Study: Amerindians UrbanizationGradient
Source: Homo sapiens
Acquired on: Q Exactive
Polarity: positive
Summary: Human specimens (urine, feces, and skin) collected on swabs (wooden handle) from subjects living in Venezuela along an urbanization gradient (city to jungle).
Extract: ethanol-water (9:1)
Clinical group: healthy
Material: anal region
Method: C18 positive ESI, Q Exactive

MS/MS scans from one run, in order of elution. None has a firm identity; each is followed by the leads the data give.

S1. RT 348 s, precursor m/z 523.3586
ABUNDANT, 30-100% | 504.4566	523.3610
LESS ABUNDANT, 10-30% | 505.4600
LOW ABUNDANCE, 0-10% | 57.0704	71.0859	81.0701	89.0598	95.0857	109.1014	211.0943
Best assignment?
Composition C28H52NaO7+; not identified further. Likely class: Glycerolipids. This scan alone may not settle the call.
Peak assignments: 523.3610 C28H52NaO7+ (precursor) | 211.0943 C9H16NaO4+ | 109.1014 C8H13+ | 95.0857 C7H11+ | 81.0701 C6H9+ | 71.0859 C5H11+ | 57.0704 C4H9+

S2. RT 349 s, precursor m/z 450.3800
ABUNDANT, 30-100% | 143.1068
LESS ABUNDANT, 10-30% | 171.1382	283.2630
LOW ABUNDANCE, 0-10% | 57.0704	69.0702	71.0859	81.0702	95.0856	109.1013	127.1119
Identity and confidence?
Ion formula probably C24H52NO6+.
Peak assignments: 171.1382 C10H19O2+ | 143.1068 C8H15O2+ | 127.1119 C8H15O+ | 109.1013 C8H13+ | 95.0856 C7H11+ | 81.0702 C6H9+ | 71.0859 C5H11+ | 69.0702 C5H9+ | 57.0704 C4H9+
Ranked candidates for C24H48O6 [M+NH4]+: 2-[2-[2-(2-decoxyethoxy)ethoxy]ethoxy]ethyl hexanoate, CCCCCCCCCCOCCOCCOCCOCCOC(=O)CCCCC 38% | other 62%

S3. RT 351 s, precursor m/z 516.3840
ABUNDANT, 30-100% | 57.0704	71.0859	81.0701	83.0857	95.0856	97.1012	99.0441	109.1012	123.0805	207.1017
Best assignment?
Likely formula C28H50O7 ([M+NH4]+, ion C28H54NO7+).
Peak assignments: 207.1017 C12H15O3+ | 109.1012 C8H13+ | 99.0441 C5H7O2+ | 97.1012 C7H13+ | 95.0856 C7H11+ | 83.0857 C6H11+ | 81.0701 C6H9+ | 71.0859 C5H11+ | 57.0704 C4H9+

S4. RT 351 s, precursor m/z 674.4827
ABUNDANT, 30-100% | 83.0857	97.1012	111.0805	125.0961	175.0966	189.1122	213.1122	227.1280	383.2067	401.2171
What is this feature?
Ion formula probably C36H68NO10+.
Peak assignments: 401.2171 C20H33O8+ | 227.1280 C12H19O4+ | 213.1122 C11H17O4+ | 189.1122 C9H17O4+ | 175.0966 C8H15O4+ | 111.0805 C7H11O+ | 97.1012 C7H13+ | 83.0857 C6H11+

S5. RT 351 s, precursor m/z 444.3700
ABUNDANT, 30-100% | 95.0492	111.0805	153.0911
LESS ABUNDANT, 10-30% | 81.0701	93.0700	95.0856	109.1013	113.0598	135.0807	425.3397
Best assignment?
Ion formula probably C25H50NO5+.
Peak assignments: 153.0911 C9H13O2+ | 113.0598 C6H9O2+ | 111.0805 C7H11O+ | 109.1013 C8H13+ | 95.0856 C7H11+ | 95.0492 C6H7O+ | 93.0700 C7H9+ | 81.0701 C6H9+

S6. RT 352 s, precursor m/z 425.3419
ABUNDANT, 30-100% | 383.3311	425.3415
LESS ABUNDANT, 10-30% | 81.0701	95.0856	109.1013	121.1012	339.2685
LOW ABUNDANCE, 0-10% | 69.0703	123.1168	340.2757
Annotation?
Composition C29H45O2+; not identified further. Likely class: Steroids and steroid derivatives. This scan alone may not settle the call.
Peak assignments: 425.3415 C29H45O2+ (precursor) | 383.3311 C27H43O+ (C2H2O lost) | 340.2757 C24H36O+• | 339.2685 C24H35O+ (C5H10O lost) | 123.1168 C9H15+ | 109.1013 C8H13+ | 95.0856 C7H11+ | 81.0701 C6H9+ | 69.0703 C5H9+

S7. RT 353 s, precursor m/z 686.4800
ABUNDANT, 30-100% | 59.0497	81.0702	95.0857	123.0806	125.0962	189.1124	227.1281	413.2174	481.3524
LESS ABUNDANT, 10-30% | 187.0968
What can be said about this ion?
Ion formula probably C37H68NO10+.
Peak assignments: 481.3524 C28H49O6+ | 413.2174 C21H33O8+ | 227.1281 C12H19O4+ | 189.1124 C9H17O4+ | 187.0968 C9H15O4+ | 95.0857 C7H11+ | 81.0702 C6H9+ | 59.0497 C3H7O+

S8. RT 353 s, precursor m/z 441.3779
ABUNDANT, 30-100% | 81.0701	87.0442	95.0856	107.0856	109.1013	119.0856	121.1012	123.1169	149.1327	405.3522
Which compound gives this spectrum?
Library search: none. No confident formula. Fragments with one fitting formula: 149.1327 C11H17+, 123.1169 C9H15+, 119.0856 C9H11+, 109.1013 C8H13+, 107.0856 C8H11+, 95.0856 C7H11+, 87.0442 C4H7O2+, 81.0701 C6H9+.

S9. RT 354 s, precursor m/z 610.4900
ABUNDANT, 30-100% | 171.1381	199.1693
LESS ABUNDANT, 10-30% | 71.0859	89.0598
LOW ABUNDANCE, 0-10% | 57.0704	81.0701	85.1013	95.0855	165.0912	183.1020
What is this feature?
Ion formula probably C32H68NO9+.
Peak assignments: 199.1693 C12H23O2+ | 183.1020 C10H15O3+ | 171.1381 C10H19O2+ | 165.0912 C10H13O2+ | 95.0855 C7H11+ | 85.1013 C6H13+ | 81.0701 C6H9+ | 71.0859 C5H11+ | 57.0704 C4H9+
Ranked candidates for C32H64O9 [M+NH4]+: CCCCCCCCCC(=O)OCCOCCOCCOCCOCCOCCOCCOCCCCCCCC 29% | CCCCCCCCCCOCCOCCOCCOCCOCCOCCOCCOC(=O)CCCCCCC 18% | other 53%

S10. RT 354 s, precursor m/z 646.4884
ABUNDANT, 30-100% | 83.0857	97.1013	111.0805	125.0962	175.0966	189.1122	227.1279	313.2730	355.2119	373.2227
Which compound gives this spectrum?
Ion formula probably C35H68NO9+.
Peak assignments: 373.2227 C19H33O7+ | 355.2119 C19H31O6+ | 313.2730 C19H37O3+ | 227.1279 C12H19O4+ | 189.1122 C9H17O4+ | 175.0966 C8H15O4+ | 111.0805 C7H11O+ | 97.1013 C7H13+ | 83.0857 C6H11+

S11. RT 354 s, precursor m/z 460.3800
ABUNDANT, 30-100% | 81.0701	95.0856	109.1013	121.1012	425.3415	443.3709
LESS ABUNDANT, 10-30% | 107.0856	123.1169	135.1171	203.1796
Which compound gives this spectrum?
Ion formula probably C29H50NO3+.
Peak assignments: 425.3415 C29H45O2+ (H2O + NH3 lost) | 203.1796 C15H23+ | 135.1171 C10H15+ | 123.1169 C9H15+ | 109.1013 C8H13+ | 107.0856 C8H11+ | 95.0856 C7H11+ | 81.0701 C6H9+

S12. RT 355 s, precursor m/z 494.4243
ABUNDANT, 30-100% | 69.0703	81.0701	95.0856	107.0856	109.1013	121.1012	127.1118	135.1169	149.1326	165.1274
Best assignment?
Ion formula probably C30H56NO4+.
Peak assignments: 165.1274 C11H17O+ | 149.1326 C11H17+ | 135.1169 C10H15+ | 127.1118 C8H15O+ | 109.1013 C8H13+ | 107.0856 C8H11+ | 95.0856 C7H11+ | 81.0701 C6H9+ | 69.0703 C5H9+
Ranked candidates for C30H52O4 [M+NH4]+: CC(C)=CCCC(C)=CCCC(C)=CCCC(O)C1(C)CCC(C2(C)CCC(C(C)(C)O)O2)O1 8% | CC(C)=CCCC(C)=CCCC(C)(O)C1CCC(C2(C)CCC(C(C)(O)CCC=C(C)C)O2)O1 7% | other 85%

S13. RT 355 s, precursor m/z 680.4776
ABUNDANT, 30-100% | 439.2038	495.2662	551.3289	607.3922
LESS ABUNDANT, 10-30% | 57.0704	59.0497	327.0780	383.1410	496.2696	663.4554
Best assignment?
Likely Tris(2,4-di-tert-butylphenyl)phosphate, CC(C)(C)c1ccc(OP(=O)(Oc2ccc(C(C)(C)C)cc2C(C)(C)C)Oc2ccc(C(C)(C)C)cc2C(C)(C)C)c(C(C)(C)C)c1 (C42H63O4P, [M+NH4]+). Likely class: Organic phosphoric acids and derivatives.
Peak assignments: 663.4554 C42H64O4P+ (NH3 lost) | 607.3922 C38H56O4P+ (C4H11N lost) | 551.3289 C34H48O4P+ (C8H19N lost) | 495.2662 C30H40O4P+ (C12H27N lost) | 439.2038 C26H32O4P+ | 383.1410 C22H24O4P+ | 327.0780 C18H16O4P+ | 59.0497 C3H7O+ | 57.0704 C4H9+ from *C(C)(C)C
Ranked candidates for C42H63O4P [M+NH4]+: Tris(2,4-di-tert-butylphenyl)phosphate, CC(C)(C)c1ccc(OP(=O)(Oc2ccc(C(C)(C)C)cc2C(C)(C)C)Oc2ccc(C(C)(C)C)cc2C(C)(C)C)c(C(C)(C)C)c1 83% | other 17%

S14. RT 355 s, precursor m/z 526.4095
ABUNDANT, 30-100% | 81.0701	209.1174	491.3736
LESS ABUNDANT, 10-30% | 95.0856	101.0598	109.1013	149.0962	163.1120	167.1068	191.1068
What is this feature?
Likely formula C30H52O6 ([M+NH4]+, ion C30H56NO6+).
Peak assignments: 491.3736 C30H51O5+ (H2O + NH3 lost) | 209.1174 C12H17O3+ | 191.1068 C12H15O2+ | 167.1068 C10H15O2+ | 163.1120 C11H15O+ | 149.0962 C10H13O+ | 109.1013 C8H13+ | 101.0598 C5H9O2+ | 95.0856 C7H11+ | 81.0701 C6H9+

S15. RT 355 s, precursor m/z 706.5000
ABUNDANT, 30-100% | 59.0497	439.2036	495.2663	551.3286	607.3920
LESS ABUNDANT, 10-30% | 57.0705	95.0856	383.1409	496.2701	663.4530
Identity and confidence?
Ion formula probably C42H69NNaO6+. Another ion of the same compound would help confirm this. Much of the strong signal is not assigned to this ion.

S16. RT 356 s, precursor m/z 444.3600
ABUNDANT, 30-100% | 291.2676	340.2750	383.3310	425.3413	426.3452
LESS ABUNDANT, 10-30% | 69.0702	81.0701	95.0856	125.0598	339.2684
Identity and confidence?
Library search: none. No confident formula. Fragments with one fitting formula: 95.0856 C7H11+, 81.0701 C6H9+, 69.0702 C5H9+.

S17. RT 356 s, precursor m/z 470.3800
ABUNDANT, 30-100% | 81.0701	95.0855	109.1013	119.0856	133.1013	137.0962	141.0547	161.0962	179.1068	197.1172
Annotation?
Ion formula probably C27H52NO5+. Another ion of the same compound would help confirm this.
Peak assignments: 197.1172 C11H17O3+ | 179.1068 C11H15O2+ | 161.0962 C11H13O+ | 141.0547 C7H9O3+ | 137.0962 C9H13O+ | 119.0856 C9H11+ | 109.1013 C8H13+ | 95.0855 C7H11+ | 81.0701 C6H9+

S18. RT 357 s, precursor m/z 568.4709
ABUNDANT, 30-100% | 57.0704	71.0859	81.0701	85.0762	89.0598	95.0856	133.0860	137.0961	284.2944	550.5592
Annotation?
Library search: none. No confident formula. Fragments with one fitting formula: 95.0856 C7H11+, 89.0598 C4H9O2+, 85.0762 C4H9N2+, 81.0701 C6H9+, 71.0859 C5H11+, 57.0704 C4H9+. Commonly read as 89.0598 (polyethylene glycol unit), though other structures fit.

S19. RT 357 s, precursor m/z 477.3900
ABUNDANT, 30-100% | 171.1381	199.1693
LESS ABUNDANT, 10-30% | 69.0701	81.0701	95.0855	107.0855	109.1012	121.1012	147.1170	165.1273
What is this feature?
Likely formula C30H52O4 ([M+H]+, ion C30H53O4+). This scan alone may not settle the call.
Peak assignments: 199.1693 C12H23O2+ | 171.1381 C10H19O2+ | 165.1273 C11H17O+ | 147.1170 C11H15+ | 109.1012 C8H13+ | 107.0855 C8H11+ | 95.0855 C7H11+ | 81.0701 C6H9+ | 69.0701 C5H9+
Ranked candidates for C30H52O4 [M+H]+: Protopanaxatriol, CC(C)=CCCC(C)(O)C1CCC2(C)C1C(O)CC1C3(C)CCC(O)C(C)(C)C3C(O)CC12C 15% | CC(C)=CCCC(C)=CCCC(C)=CCCC(O)C1(C)CCC(C2(C)CCC(C(C)(C)O)O2)O1 12% | Panaxatriol, CC1(C)CCCC(C)(C2CCC3(C)C2C(O)CC2C4(C)CCC(O)C(C)(C)C4C(O)CC23C)O1 9% | other 64%

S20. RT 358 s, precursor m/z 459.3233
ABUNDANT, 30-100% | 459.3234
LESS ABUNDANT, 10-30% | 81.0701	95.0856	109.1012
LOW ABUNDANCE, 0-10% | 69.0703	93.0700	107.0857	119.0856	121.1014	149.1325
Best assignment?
Ion formula probably C30H44NaO2+. Another ion of the same compound would help confirm this.
Peak assignments: 459.3234 C30H44NaO2+ (precursor) | 149.1325 C11H17+ | 119.0856 C9H11+ | 109.1012 C8H13+ | 107.0857 C8H11+ | 95.0856 C7H11+ | 93.0700 C7H9+ | 81.0701 C6H9+ | 69.0703 C5H9+

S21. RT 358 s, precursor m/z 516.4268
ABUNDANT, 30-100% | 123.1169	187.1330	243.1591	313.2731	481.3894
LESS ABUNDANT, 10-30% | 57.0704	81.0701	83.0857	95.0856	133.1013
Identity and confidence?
Ion formula probably C29H58NO6+.
Peak assignments: 481.3894 C29H53O5+ (H2O + NH3 lost) | 313.2731 C19H37O3+ | 243.1591 C13H23O4+ | 187.1330 C10H19O3+ | 123.1169 C9H15+ | 95.0856 C7H11+ | 83.0857 C6H11+ | 81.0701 C6H9+ | 57.0704 C4H9+

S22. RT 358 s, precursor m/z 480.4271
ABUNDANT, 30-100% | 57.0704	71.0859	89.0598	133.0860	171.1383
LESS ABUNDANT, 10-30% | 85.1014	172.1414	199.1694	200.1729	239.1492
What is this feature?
Tentatively CCCCCCCCCCCCCOCC(C)OCC(C)OCC(C)OCCOCCO or a related isomer (C26H54O6, [M+NH4]+). Likely class: Organooxygen compounds. This scan alone may not settle the call.
Peak assignments: 239.1492 C10H23O6+ | 199.1694 C12H23O2+ | 171.1383 C10H19O2+ | 85.1014 C6H13+ | 71.0859 C5H11+ | 57.0704 C4H9+
Ranked candidates for C26H54O6 [M+NH4]+: CCCCCCCCCCCCCOCC(C)OCC(C)OCC(C)OCCOCCO 28% | CCCCCCCCCCCCCCOCC(C)OCC(C)OCCOCCOCCO 4% | other 68%

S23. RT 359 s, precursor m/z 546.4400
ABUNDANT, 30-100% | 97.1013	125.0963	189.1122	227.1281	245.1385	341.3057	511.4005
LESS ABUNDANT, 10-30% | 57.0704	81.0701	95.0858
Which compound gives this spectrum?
Likely formula C30H56O7 ([M+NH4]+, ion C30H60NO7+). Likely class: Glycerolipids.
Peak assignments: 511.4005 C30H55O6+ (H2O + NH3 lost) | 341.3057 C21H41O3+ | 245.1385 C12H21O5+ | 227.1281 C12H19O4+ | 189.1122 C9H17O4+ | 97.1013 C7H13+ | 95.0858 C7H11+ | 81.0701 C6H9+ | 57.0704 C4H9+

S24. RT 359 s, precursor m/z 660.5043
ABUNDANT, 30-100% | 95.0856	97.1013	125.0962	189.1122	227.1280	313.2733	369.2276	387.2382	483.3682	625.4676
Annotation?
Ion formula probably C36H70NO9+.
Peak assignments: 625.4676 C36H65O8+ (H2O + NH3 lost) | 483.3682 C28H51O6+ (C8H19NO3 lost) | 387.2382 C20H35O7+ | 313.2733 C19H37O3+ | 227.1280 C12H19O4+ | 189.1122 C9H17O4+ | 97.1013 C7H13+ | 95.0856 C7H11+

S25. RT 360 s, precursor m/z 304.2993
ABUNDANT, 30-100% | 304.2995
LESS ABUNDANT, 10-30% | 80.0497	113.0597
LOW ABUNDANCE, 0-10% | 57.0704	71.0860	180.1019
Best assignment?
Tentatively Cetylpyridinium, CCCCCCCCCCCCCCCC[n+]1ccccc1 or a related isomer (C21H38N, [M]+). Likely class: Pyridines and derivatives.
Peak assignments: 304.2995 C21H38N+ (precursor) | 80.0497 C5H6N+ | 71.0860 C5H11+ | 57.0704 C4H9+
Ranked candidates for C21H38N [M]+: Cetylpyridinium, CCCCCCCCCCCCCCCC[n+]1ccccc1 69% | other 31%

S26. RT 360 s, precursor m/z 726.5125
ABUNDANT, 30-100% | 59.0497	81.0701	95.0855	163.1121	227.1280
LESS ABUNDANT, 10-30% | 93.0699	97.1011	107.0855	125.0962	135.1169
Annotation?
Likely formula C40H68O10 ([M+NH4]+, ion C40H72NO10+).
Peak assignments: 227.1280 C12H19O4+ | 163.1121 C11H15O+ | 135.1169 C10H15+ | 107.0855 C8H11+ | 97.1011 C7H13+ | 95.0855 C7H11+ | 93.0699 C7H9+ | 81.0701 C6H9+ | 59.0497 C3H7O+

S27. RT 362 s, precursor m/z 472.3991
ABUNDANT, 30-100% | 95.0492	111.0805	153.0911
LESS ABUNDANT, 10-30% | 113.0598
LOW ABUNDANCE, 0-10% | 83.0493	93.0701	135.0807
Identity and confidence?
Likely formula C27H50O5 ([M+NH4]+, ion C27H54NO5+). This scan alone may not settle the call.
Peak assignments: 153.0911 C9H13O2+ | 113.0598 C6H9O2+ | 111.0805 C7H11O+ | 95.0492 C6H7O+ | 93.0701 C7H9+

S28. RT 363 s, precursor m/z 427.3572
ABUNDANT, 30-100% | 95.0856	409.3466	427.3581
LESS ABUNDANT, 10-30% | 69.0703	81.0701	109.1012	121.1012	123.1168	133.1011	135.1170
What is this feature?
Composition C29H47O2+; not identified further. This scan alone may not settle the call.
Peak assignments: 427.3581 C29H47O2+ (precursor) | 409.3466 C29H45O+ (H2O lost) | 135.1170 C10H15+ | 123.1168 C9H15+ | 109.1012 C8H13+ | 95.0856 C7H11+ | 81.0701 C6H9+ | 69.0703 C5H9+

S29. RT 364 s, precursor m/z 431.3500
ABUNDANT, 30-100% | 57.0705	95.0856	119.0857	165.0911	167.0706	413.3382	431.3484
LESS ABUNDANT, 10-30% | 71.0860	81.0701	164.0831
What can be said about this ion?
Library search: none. Candidate ion formulas, none certain: C23H47N2O5+, score 0.23. Losses from the precursor: H2O to 413.3382. Fragments with one fitting formula: 119.0857 C9H11+, 95.0856 C7H11+, 81.0701 C6H9+, 71.0860 C5H11+, 57.0705 C4H9+.

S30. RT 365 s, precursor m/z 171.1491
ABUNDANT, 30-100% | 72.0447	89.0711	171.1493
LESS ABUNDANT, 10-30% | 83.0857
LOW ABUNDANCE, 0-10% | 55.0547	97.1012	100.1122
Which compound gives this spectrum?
Likely formula C9H18N2O ([M+H]+, ion C9H19N2O+).
Peak assignments: 171.1493 C9H19N2O+ (precursor) | 100.1122 C6H14N+ (C3H5NO lost) | 97.1012 C7H13+ (C2H6N2O lost) | 89.0711 C3H9N2O+ (C6H10 lost) | 83.0857 C6H11+ (C3H8N2O lost) | 72.0447 C3H6NO+ (C6H13N lost) | 55.0547 C4H7+ (C5H12N2O lost)
Ranked candidates for C9H18N2O [M+H]+: 3-Cyclohexyl-1,1-dimethylurea, CN(C)C(=O)NC1CCCCC1 28% | other 72%
